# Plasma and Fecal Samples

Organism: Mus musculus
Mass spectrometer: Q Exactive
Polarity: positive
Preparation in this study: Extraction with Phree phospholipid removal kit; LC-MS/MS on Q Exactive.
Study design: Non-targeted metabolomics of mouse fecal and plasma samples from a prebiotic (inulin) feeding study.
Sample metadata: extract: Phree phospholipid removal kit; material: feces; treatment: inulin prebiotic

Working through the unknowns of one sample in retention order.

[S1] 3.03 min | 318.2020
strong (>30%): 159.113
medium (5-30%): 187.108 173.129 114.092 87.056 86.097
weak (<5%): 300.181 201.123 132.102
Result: Likely formula C14H27N3O5 ([M+H]+, ion C14H28N3O5+). Class: Carboxylic acids and derivatives. Confidence 0.97.
Ranked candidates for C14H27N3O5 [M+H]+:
- Ser-Val-Leu, CC(C)CC(NC(=O)C(NC(=O)C(N)CO)C(C)C)C(=O)O: 25%
- Ser-Val-Ile, CCC(C)C(NC(=O)C(NC(=O)C(N)CO)C(C)C)C(=O)O: 12%
- not listed: 63%
Annotated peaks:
- 86.097 = C5H12N+
- 87.056 = C3H7N2O+
- 114.092 = C6H12NO+
- 132.102 = C6H14NO2+
- 159.113 = C7H15N2O2+
- 173.129 = C8H17N2O2+
- 187.108 = C8H15N2O3+

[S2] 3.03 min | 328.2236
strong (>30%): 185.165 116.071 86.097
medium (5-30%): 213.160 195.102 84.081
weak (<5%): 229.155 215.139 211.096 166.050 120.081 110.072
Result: [M+H]+ of C16H29N3O4; a weak lead is Ile-Val-Pro, CCC(C)C(N)C(=O)NC(C(=O)N1CCCC1C(=O)O)C(C)C or something close to it. Confidence 0.50.
Ranked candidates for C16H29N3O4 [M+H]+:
- Val-Leu-Pro, CC(C)CC(NC(=O)C(N)C(C)C)C(=O)N1CCCC1C(=O)O: 4%
- Leu-Val-Pro, CC(C)CC(N)C(=O)NC(C(=O)N1CCCC1C(=O)O)C(C)C: 4%
- Val-Ile-Pro, CCC(C)C(NC(=O)C(N)C(C)C)C(=O)N1CCCC1C(=O)O: 3%
- Ile-Val-Pro, CCC(C)C(N)C(=O)NC(C(=O)N1CCCC1C(=O)O)C(C)C: 3%
- not listed: 86%
Annotated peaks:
- 84.081 = C5H10N+
- 86.097 = C5H12N+
- 116.071 = C5H10NO2+
- 166.050 = C8H8NO3+
- 185.165 = C10H21N2O+
- 195.102 = C11H15O3+
- 213.160 = C11H21N2O2+
- 215.139 = C10H19N2O3+

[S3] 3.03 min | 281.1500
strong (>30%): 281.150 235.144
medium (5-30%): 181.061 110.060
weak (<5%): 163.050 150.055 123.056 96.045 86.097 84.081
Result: Tentative composition C14H21N2O4+. A better scan would help confirm this. Confidence 0.64.
Annotated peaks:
- 84.081 = C5H10N+
- 86.097 = C5H12N+
- 96.045 = C5H6NO+
- 110.060 = C6H8NO+
- 123.056 = C6H7N2O+
- 150.055 = C8H8NO2+
- 163.050 = C8H7N2O2+
- 181.061 = C8H9N2O3+
- 235.144 = C13H19N2O2+ (CH2O2 lost)
- 281.150 = C14H21N2O4+ precursor

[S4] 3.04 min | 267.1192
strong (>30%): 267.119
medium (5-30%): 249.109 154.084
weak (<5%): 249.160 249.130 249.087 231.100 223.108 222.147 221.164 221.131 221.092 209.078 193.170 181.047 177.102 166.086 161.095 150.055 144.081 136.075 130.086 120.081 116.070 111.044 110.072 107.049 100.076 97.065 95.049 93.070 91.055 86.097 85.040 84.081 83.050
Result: Losses from the precursor: H2O to 249.109. By mass alone: 116.070 C5H10NO2+, 97.065 C6H9O+, 95.049 C6H7O+, 85.040 C3H5N2O+.

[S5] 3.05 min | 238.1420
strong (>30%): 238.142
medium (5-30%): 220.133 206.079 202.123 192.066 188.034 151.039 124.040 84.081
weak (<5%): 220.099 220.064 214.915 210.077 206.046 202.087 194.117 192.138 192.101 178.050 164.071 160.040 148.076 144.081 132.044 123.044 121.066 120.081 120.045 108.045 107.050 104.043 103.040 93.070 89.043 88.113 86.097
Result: The ion is C11H21NNaO3+. Another ion of the same compound would help confirm this.

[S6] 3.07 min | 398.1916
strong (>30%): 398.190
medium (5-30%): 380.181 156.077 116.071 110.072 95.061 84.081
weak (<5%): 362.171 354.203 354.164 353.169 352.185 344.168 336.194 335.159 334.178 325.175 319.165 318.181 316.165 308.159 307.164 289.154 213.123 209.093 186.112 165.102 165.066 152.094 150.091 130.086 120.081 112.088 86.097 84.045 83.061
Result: Tentative composition C16H29N3NaO7+. A better scan would help confirm this. Confidence 0.73.
Annotated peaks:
- 83.061 = C4H7N2+
- 84.045 = C4H6NO+
- 84.081 = C5H10N+
- 86.097 = C5H12N+
- 95.061 = C5H7N2+
- 110.072 = C5H8N3+
- 112.088 = C5H10N3+
- 116.071 = C5H10NO2+
- 120.081 = C8H10N+
- 130.086 = C6H12NO2+
- 150.091 = C9H12NO+
- 152.094 = C8H12N2O+•
- 156.077 = C6H10N3O2+
- 165.066 = C8H9N2O2+
- 165.102 = C9H13N2O+
- 186.112 = C9H16NO3+
- 209.093 = C10H13N2O3+
- 213.123 = C10H17N2O3+
- 307.164 = C14H24N2NaO4+ (C2H5NO3 lost)
- 308.159 = C13H23N3NaO4+ (C3H6O3 lost)
- 319.165 = C15H24N2NaO4+ (CH5NO3 lost)
- 325.175 = C14H26N2NaO5+ (C2H3NO2 lost)
- 335.159 = C15H24N2NaO5+ (CH5NO2 lost)
- 344.168 = C14H27NNaO7+ (C2H2N2 lost)
- 352.185 = C15H27N3NaO5+ (CH2O2 lost)
- 353.169 = C15H26N2NaO6+ (CH3NO lost)
- 354.164 = C14H25N3NaO6+ (C2H4O lost)
- 380.181 = C16H27N3NaO6+ (H2O lost)
- 398.190 = C16H29N3NaO7+ precursor

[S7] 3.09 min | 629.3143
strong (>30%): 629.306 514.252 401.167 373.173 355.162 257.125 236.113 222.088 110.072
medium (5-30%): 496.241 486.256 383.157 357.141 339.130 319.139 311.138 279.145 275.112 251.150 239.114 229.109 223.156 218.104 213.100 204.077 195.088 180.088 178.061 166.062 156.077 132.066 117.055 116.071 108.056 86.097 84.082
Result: By mass alone: 156.077 C6H10N3O2+, 132.066 C5H10NO3+, 117.055 C5H9O3+, 116.071 C5H10NO2+, 86.097 C5H12N+, 84.082 C5H10N+. Tentative formulas, best first: C27H45N6O11+, score 0.12.

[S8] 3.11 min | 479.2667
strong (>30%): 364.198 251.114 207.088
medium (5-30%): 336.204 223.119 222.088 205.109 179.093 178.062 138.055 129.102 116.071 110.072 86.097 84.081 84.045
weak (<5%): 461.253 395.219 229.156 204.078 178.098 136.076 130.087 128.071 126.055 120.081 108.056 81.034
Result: By mass alone: 129.102 C6H13N2O+, 116.071 C5H10NO2+, 86.097 C5H12N+, 84.081 C5H10N+, 84.045 C4H6NO+.

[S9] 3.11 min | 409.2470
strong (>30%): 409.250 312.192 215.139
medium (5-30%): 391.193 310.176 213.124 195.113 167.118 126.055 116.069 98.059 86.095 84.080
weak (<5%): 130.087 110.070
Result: By mass alone: 130.087 C6H12NO2+, 126.055 C6H8NO2+.

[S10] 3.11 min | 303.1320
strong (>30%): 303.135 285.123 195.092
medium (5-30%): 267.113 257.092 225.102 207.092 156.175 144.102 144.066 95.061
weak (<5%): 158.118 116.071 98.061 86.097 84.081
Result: By mass alone: 144.102 C7H14NO2+, 144.066 C6H10NO3+, 95.061 C5H7N2+.

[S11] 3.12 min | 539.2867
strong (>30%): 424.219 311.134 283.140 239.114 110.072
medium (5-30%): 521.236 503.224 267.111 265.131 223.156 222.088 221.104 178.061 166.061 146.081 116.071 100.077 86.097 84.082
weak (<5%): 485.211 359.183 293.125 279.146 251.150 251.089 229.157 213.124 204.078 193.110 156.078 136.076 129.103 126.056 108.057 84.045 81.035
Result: By mass alone: 146.081 C6H12NO3+, 116.071 C5H10NO2+, 100.077 C5H10NO+, 86.097 C5H12N+, 84.082 C5H10N+.

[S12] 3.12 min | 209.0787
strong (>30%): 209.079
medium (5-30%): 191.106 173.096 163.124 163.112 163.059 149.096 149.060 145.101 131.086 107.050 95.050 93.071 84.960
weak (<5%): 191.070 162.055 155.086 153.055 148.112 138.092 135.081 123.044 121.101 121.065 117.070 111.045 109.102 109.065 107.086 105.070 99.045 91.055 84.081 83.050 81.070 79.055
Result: By mass alone: 153.055 C8H9O3+, 111.045 C6H7O2+, 109.102 C8H13+, 109.065 C7H9O+, 107.086 C8H11+, 99.045 C5H7O2+, 95.050 C6H7O+, 93.071 C7H9+, 83.050 C5H7O+, 81.070 C6H9+, 79.055 C6H7+.

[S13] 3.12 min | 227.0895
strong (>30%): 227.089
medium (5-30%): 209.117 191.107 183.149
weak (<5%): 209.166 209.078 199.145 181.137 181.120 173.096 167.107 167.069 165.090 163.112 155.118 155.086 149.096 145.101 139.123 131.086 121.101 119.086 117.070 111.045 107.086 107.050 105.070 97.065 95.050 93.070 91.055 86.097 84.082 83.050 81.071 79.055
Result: Losses from the precursor: C2H4O2 to 167.069. By mass alone: 155.086 C12H11+, 117.070 C9H9+, 97.065 C6H9O+, 91.055 C7H7+, 84.082 C5H10N+, 83.050 C5H7O+, 81.071 C6H9+.

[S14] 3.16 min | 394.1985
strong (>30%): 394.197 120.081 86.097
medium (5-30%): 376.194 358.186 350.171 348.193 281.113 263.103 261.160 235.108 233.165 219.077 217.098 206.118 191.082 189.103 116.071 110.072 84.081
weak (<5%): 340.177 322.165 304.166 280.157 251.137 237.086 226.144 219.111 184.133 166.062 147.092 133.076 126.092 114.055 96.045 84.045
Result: Likely formula C19H27N3O6 ([M+H]+, ion C19H28N3O6+). Confidence 0.83.
Ranked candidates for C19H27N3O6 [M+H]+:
- Leu-Phe-Asp, CC(C)CC(N)C(=O)NC(Cc1ccccc1)C(=O)NC(CC(=O)O)C(=O)O: 22%
- Ile-Phe-Asp, CCC(C)C(N)C(=O)NC(Cc1ccccc1)C(=O)NC(CC(=O)O)C(=O)O: 10%
- Leu-Asp-Phe, CC(C)CC(N)C(=O)NC(CC(=O)O)C(=O)NC(Cc1ccccc1)C(=O)O: 6%
- Phe-Leu-Asp, CC(C)CC(NC(=O)C(N)Cc1ccccc1)C(=O)NC(CC(=O)O)C(=O)O: 6%
- Asp-Phe-Leu, CC(C)CC(NC(=O)C(Cc1ccccc1)NC(=O)C(N)CC(=O)O)C(=O)O: 5%
- not listed: 51%
Annotated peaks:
- 84.045 = C4H6NO+
- 84.081 = C5H10N+
- 86.097 = C5H12N+
- 96.045 = C5H6NO+
- 110.072 = C5H8N3+
- 114.055 = C5H8NO2+
- 116.071 = C5H10NO2+
- 120.081 = C8H10N+
- 126.092 = C7H12NO+
- 133.076 = C8H9N2+
- 147.092 = C9H11N2+
- 166.062 = C7H8N3O2+
- 184.133 = C10H18NO2+
- 189.103 = C11H13N2O+
- 191.082 = C10H11N2O2+
- 206.118 = C12H16NO2+
- 217.098 = C12H13N2O2+
- 219.077 = C11H11N2O3+
- 226.144 = C12H20NO3+
- 233.165 = C14H21N2O+
- 235.108 = C12H15N2O3+
- 237.086 = C11H13N2O4+
- 261.160 = C15H21N2O2+
- 263.103 = C13H15N2O4+
- 281.113 = C13H17N2O5+
- 304.166 = C16H22N3O3+ (C3H6O3 lost)
- 322.165 = C17H24NO5+ (C2H4N2O lost)
- 340.177 = C17H26NO6+ (C2H2N2 lost)
- 348.193 = C18H26N3O4+ (CH2O2 lost)
- 350.171 = C17H24N3O5+ (C2H4O lost)
- 394.197 = C19H28N3O6+ precursor

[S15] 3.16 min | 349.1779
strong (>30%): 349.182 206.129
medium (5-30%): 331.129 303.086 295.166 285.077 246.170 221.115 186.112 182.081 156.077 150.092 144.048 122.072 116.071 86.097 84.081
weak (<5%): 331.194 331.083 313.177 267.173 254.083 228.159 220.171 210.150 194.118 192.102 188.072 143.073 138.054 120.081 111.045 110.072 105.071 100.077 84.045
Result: By mass alone: 150.092 C9H12NO+, 120.081 C8H10N+, 116.071 C5H10NO2+, 86.097 C5H12N+, 84.081 C5H10N+.

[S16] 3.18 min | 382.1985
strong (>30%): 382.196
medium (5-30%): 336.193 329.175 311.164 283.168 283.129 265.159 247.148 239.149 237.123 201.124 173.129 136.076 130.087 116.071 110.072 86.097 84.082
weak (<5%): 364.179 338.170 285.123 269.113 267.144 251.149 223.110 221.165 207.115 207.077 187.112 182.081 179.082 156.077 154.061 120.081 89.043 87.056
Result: Losses from the precursor: CH2O2 to 336.193. By mass alone: 156.077 C6H10N3O2+, 154.061 C6H8N3O2+, 136.076 C8H10NO+, 130.087 C6H12NO2+, 120.081 C8H10N+, 116.071 C5H10NO2+, 87.056 C3H7N2O+, 86.097 C5H12N+, 84.082 C5H10N+. Tentative formulas, best first: C18H28N3O6+, score 0.45.
